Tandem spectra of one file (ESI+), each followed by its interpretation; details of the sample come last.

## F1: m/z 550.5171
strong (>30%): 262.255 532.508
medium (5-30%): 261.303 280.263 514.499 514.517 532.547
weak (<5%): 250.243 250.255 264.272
Tentatively the lipid Cer 35:2;O2 (C35H67NO3, [M+H]+). Estimated probability 0.60. RT = 6.6 min.
Assigned peaks: 532.508 = C35H66NO2+ (H2O lost) | 514.499 = C35H64NO+ (2 H2O lost) | 280.263 = C18H34NO+ | 262.255 = C18H32N+

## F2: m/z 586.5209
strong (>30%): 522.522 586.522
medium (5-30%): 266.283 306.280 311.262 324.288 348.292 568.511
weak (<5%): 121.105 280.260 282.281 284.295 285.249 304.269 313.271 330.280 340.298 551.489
Mass differences fit H2O to 568.511. Tentative formulas, best first: C38H68NO3+ (score 0.84, explains 75%); C35H72NO3S+ (score 0.16, explains 82%). Top candidate: [M+H]+ of C38H67NO3. If C38H68NO3+: assigned ions: 568.511 C38H66NO2+, 348.292 C22H38NO2+, 330.280 C22H36NO+, 324.288 C20H38NO2+, 306.280 C20H36NO+, 266.283 C18H36N+. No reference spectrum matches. RT = 6.9 min

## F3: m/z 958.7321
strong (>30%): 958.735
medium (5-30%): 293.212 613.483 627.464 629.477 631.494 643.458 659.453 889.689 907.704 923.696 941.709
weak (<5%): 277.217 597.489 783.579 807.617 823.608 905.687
Mass differences fit NH3 to 941.709, H2O + NH3 to 923.696. No confident formula. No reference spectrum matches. RT = 7.0 min

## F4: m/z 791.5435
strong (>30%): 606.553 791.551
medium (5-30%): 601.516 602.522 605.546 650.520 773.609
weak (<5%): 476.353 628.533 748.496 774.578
Tentative composition C45H77NO8P+. What was isolated is the M+1 isotope of that ion. RT = 7.0 min

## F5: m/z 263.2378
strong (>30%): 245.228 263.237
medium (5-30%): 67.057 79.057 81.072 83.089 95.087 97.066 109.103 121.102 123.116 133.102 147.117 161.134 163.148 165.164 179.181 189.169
Composition C18H31O+; not identified further. RT = 7.0 min

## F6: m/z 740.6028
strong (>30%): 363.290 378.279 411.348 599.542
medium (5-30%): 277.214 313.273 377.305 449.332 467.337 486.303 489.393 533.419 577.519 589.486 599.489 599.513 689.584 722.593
Tentative composition C43H82NO8+. Estimated probability 0.71. RT = 7.1 min.
Assigned peaks: 722.593 = C43H80NO7+ (H2O lost) | 599.542 = C40H71O3+ (C3H11NO5 lost) | 599.489 = C35H67O7+ (C8H15NO lost) | 577.519 = C37H69O4+ (C6H13NO4 lost) | 467.337 = C27H47O6+ | 411.348 = C25H47O4+ | 378.279 = C26H36NO+ | 377.305 = C24H41O3+ | 363.290 = C23H39O3+ | 313.273 = C19H37O3+

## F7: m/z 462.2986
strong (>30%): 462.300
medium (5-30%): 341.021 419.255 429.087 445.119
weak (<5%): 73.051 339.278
Reads as siloxane background ion. Estimated probability 0.95. RT = 7.2 min

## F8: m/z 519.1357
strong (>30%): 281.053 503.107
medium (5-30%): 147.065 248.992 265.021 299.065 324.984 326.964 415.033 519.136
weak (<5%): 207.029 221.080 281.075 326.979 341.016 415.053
Reads as siloxane background ion. Estimated probability 0.95. RT = 7.2 min

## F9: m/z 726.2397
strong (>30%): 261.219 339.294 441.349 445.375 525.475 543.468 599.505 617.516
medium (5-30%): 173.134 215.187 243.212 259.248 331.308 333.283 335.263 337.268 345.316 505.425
No confident formula. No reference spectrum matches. RT = 7.2 min

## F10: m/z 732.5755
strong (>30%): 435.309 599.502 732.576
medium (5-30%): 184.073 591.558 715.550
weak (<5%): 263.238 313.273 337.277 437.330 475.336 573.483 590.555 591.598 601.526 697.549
Mass differences fit NH3 to 715.550, C2H8NO4P to 591.558. No confident formula. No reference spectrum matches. RT = 7.3 min

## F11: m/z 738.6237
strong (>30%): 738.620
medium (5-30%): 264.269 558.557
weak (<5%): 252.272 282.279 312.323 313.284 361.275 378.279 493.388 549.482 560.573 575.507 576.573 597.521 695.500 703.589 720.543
Probably HexCer 38:1;O2, C44H85NO8, as [M+H-H2O]+. Estimated probability 0.78. RT = 7.4 min.
Assigned peaks: 738.620 = C44H84NO7+ precursor | 703.589 = C44H79O6+ (H2O + NH3 lost) | 576.573 = C38H74NO2+ (C6H10O5 lost) | 575.507 = C37H67O4+ (C7H17NO3 lost) | 493.388 = C30H53O5+ | 378.279 = C26H36NO+ | 361.275 = C23H37O3+ | 282.279 = C18H36NO+ | 264.269 = C18H34N+

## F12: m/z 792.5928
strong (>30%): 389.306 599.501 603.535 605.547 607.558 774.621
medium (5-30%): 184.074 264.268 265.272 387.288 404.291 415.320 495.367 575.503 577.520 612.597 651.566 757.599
Tentative composition C46H83NO7P+. This spectrum alone may not be enough to confirm it. Estimated probability 0.51. RT = 7.4 min.
Assigned peaks: 605.547 = C39H73O4+ (C7H10NO3P lost) | 603.535 = C39H71O4+ (C7H12NO3P lost) | 599.501 = C39H67O4+ (C7H16NO3P lost) | 577.520 = C37H69O4+ | 575.503 = C37H67O4+ | 415.320 = C27H43O3+ | 404.291 = C21H43NO4P+ | 389.306 = C25H41O3+ | 387.288 = C25H39O3+ | 264.268 = C18H34N+ | 184.074 = C5H15NO4P+

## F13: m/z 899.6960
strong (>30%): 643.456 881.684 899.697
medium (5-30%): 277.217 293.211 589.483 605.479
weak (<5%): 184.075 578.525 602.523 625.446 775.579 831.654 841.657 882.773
Tentative composition C55H95O9+. Another ion of the same compound would help confirm this. Estimated probability 0.53. RT = 7.4 min.
Assigned peaks: 899.697 = C55H95O9+ precursor | 881.684 = C55H93O8+ (H2O lost) | 831.654 = C54H87O6+ (CH8O3 lost) | 643.456 = C39H63O7+ | 605.479 = C37H65O6+ | 589.483 = C37H65O5+ | 293.211 = C18H29O3+ | 277.217 = C18H29O2+

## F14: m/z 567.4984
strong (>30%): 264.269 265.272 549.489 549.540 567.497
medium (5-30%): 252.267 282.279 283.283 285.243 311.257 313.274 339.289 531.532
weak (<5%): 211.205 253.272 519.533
Composition C35H67O5+; not identified further. Some main peaks are unassigned, so the spectrum may be mixed. RT = 7.4 min

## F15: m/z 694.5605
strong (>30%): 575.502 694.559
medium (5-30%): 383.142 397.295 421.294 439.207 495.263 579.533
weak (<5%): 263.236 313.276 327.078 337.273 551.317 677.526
Tentative formulas, best first: C41H76NO7+ (score 0.55, explains 69%). Top candidate: [M+H]+ of C41H75NO7. If C41H76NO7+: fragments: 579.533 C37H71O4+, 575.502 C37H67O4+, 421.294 C25H41O5+, 397.295 C23H41O5+. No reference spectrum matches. RT = 7.5 min

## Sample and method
Source: Rattus norvegicus
This injection: material: mammary gland fat pad; method: QTOF positive mode
Study: Metabolomics Workbench ST000661 - GNPS - CHOICE clinical weight loss study
